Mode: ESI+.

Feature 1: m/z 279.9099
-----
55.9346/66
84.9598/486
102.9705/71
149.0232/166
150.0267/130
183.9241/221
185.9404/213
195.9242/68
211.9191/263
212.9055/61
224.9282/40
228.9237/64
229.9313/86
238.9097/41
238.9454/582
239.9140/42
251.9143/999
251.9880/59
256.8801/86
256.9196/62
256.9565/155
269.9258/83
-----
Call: Likely inorganic or metal-containing ion. tR 41 s.

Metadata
Source given for the study: Cyanobacteria
Acquired on: Q Exactive
Preparation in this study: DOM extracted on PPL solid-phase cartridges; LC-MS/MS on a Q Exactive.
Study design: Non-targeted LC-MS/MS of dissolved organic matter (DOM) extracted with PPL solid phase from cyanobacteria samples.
Extract: PPL solid phase extraction
Material: dissolved organic matter PPL extract
Study: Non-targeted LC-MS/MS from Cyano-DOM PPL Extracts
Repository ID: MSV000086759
